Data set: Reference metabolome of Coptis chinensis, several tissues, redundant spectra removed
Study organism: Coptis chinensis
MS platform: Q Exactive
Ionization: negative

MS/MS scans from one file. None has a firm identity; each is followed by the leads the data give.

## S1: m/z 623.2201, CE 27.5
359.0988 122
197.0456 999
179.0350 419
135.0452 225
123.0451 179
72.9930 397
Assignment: Formula candidates: C26H39O17-, score 0.90. If C26H39O17-: peaks explained: 359.0988 C15H19O10-, 197.0456 C9H9O5-, 179.0350 C9H7O4-, 135.0452 C8H7O2-, 123.0451 C7H7O2-, 72.9930 C2HO3-.

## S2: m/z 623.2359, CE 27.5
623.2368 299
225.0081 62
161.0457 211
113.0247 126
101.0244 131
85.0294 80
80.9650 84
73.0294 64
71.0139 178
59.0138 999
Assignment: Low-mass fragments fit 161.0457 C6H9O5-, 113.0247 C5H5O3-, 101.0244 C4H5O3-, 85.0294 C4H5O2-, 73.0294 C3H5O2-, 71.0139 C3H3O2-, 59.0138 C2H3O2-. Possible markers: 161.0457 (hexose fragment). Formula candidates: C31H43O9S2-, score 0.26.

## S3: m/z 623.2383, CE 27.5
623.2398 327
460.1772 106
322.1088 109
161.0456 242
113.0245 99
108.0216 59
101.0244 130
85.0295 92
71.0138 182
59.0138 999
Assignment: Low-mass fragments fit 113.0245 C5H5O3-, 101.0244 C4H5O3-, 85.0295 C4H5O2-, 71.0138 C3H3O2-, 59.0138 C2H3O2-.

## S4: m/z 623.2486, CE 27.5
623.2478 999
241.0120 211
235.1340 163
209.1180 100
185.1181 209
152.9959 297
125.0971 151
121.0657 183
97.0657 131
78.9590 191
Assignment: Formula candidates: C27H44O14P-, score 0.58. If C27H44O14P-: fragments: 241.0120 C6H10O8P-, 235.1340 C14H19O3-, 209.1180 C12H17O3-, 185.1181 C10H17O3-, 152.9959 C3H6O5P-, 125.0971 C8H13O-, 121.0657 C8H9O-, 97.0657 C6H9O-, 78.9590 O3P-.

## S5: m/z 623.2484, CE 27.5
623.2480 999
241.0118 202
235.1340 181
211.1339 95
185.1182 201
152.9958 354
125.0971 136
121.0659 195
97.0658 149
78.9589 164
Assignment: Formula candidates: C27H44O14P-, score 0.55. If C27H44O14P-: peaks explained: 241.0118 C6H10O8P-, 235.1340 C14H19O3-, 211.1339 C12H19O3-, 185.1182 C10H17O3-, 152.9958 C3H6O5P-, 125.0971 C8H13O-, 121.0659 C8H9O-, 97.0658 C6H9O-, 78.9589 O3P-.

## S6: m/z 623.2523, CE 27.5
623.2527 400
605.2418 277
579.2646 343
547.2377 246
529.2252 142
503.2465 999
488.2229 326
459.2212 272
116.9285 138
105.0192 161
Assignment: Losses from the precursor: H2O to 605.2418, CO2 to 579.2646. Low-mass fragments fit 105.0192 C3H5O4-.

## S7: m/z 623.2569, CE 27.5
279.1085 218 C11H19O8-
263.1139 999 C11H19O7-
161.0455 154 C6H9O5-
119.0350 218 C4H7O4-
113.0245 267 C5H5O3-
101.0244 398 C4H5O3-
89.0244 579 C3H5O3-
85.0294 149 C4H5O2-
71.0138 489 C3H3O2-
59.0138 686 C2H3O2-
Assignment: Likely formula C26H42O14 ([M+HCOO]-, ion C27H43O16-). (p = 0.75)

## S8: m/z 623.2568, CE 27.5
359.1349 147 C16H23O9-
279.1088 207 C11H19O8-
263.1137 999 C11H19O7-
119.0349 255 C4H7O4-
113.0245 329 C5H5O3-
101.0244 469 C4H5O3-
96.9601 267
89.0244 690 C3H5O3-
71.0138 508 C3H3O2-
59.0138 684 C2H3O2-
Assignment: Likely formula C26H42O14 ([M+HCOO]-, ion C27H43O16-). (p = 0.75)
